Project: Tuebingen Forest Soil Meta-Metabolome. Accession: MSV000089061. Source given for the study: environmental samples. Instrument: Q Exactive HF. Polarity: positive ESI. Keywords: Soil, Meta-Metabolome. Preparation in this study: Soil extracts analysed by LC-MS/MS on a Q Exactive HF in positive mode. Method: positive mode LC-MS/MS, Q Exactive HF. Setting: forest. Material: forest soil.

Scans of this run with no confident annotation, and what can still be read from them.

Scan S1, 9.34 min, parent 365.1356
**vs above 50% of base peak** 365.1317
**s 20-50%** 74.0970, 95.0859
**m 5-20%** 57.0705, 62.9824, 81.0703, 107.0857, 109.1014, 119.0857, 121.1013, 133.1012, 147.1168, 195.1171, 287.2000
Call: By mass alone: 147.1168 C11H15+, 119.0857 C9H11+, 109.1014 C8H13+, 107.0857 C8H11+, 95.0859 C7H11+, 81.0703 C6H9+, 74.0970 C4H12N+. Formula: undetermined. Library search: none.

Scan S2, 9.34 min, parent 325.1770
**vs above 50% of base peak** 285.1846 [C19H25O2+ (loss of HNaO)]
**s 20-50%** 325.1765 [C19H26NaO3+ precursor]
**m 5-20%** 81.0704 [C6H9+], 95.0859 [C7H11+], 109.1015 [C8H13+], 120.9898 [C4H2NaO3+], 147.0804 [C10H11O+], 183.1168 [C14H15+], 187.1117 [C13H15O+], 189.1274 [C13H17O+], 211.1480 [C16H19+], 225.1271 [C16H17O+], 243.1379 [C16H19O2+ (loss of C3H7NaO)], 286.1880
Call: Tentative composition C19H26NaO3+. Another ion of the same compound would help confirm this.

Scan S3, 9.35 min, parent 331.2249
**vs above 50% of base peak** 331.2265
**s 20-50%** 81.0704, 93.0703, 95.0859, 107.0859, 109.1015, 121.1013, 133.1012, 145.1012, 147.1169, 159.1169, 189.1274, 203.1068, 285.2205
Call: Precursor loses CH2O2 to 285.2205. By mass alone: 159.1169 C12H15+, 147.1169 C11H15+, 145.1012 C11H13+, 109.1015 C8H13+, 107.0859 C8H11+, 95.0859 C7H11+, 93.0703 C7H9+, 81.0704 C6H9+. Formula: undetermined. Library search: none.

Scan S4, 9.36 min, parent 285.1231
**vs above 50% of base peak** 243.0762 [C13H11N2O3+ (loss of C3H6)], 285.1230 [C16H17N2O3+ precursor]
**s 20-50%** 228.0527 [C12H8N2O3+•]
**m 5-20%** 81.0704 [C6H9+], 95.0859 [C7H11+], 107.0857 [C8H11+], 109.1014 [C8H13+], 125.0962 [C8H13O+], 137.0959 [C9H13O+], 149.0960 [C10H13O+], 159.1167 [C12H15+], 163.1115, 244.0796, 255.0762 [C14H11N2O3+ (loss of C2H6)]
Call: Tentative composition C16H17N2O3+. Another ion of the same compound would help confirm this.

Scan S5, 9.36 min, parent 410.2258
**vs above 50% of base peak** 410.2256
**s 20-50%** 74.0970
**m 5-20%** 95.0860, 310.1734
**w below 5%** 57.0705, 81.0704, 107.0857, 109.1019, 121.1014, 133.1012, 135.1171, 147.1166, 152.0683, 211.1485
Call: By mass alone: 147.1166 C11H15+, 135.1171 C10H15+, 107.0857 C8H11+, 95.0860 C7H11+, 81.0704 C6H9+. Formula: undetermined. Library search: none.

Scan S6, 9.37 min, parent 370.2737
**vs above 50% of base peak** 57.0705 [C4H9+], 74.0970 [C4H12N+]
**s 20-50%** 85.0653 [C5H9O+]
**m 5-20%** 81.0704 [C6H9+], 95.0859 [C7H11+], 107.0857 [C8H11+], 109.1014 [C8H13+], 121.1014, 149.0961 [C10H13O+], 155.1430 [C10H19O+], 187.1117 [C13H15O+], 199.1480 [C15H19+], 203.1071 [C13H15O2+], 331.1890
Call: Tentative composition C24H36NO2+. This scan alone may not settle the call.

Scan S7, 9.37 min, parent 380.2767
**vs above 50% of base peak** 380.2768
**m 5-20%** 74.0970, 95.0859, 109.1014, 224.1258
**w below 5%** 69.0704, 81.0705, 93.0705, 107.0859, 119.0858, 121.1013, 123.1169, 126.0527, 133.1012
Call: By mass alone: 123.1169 C9H15+, 119.0858 C9H11+, 109.1014 C8H13+, 107.0859 C8H11+, 95.0859 C7H11+, 93.0705 C7H9+, 69.0704 C5H9+. Formula: undetermined. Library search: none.

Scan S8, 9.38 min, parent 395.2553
**vs above 50% of base peak** 395.2568 [C24H36NaO3+ precursor]
**s 20-50%** 74.0970
**w below 5%** 57.0705 [C4H9+], 69.0705 [C5H9+], 81.0704 [C6H9+], 93.0704 [C7H9+], 95.0859 [C7H11+], 107.0857 [C8H11+], 109.1015 [C8H13+], 121.1013, 123.1170 [C9H15+], 133.1012, 135.1171 [C10H15+], 159.1168 [C12H15+]
Call: Ion formula C24H36NaO3+; adduct and structure open. Another ion of the same compound would help confirm this.
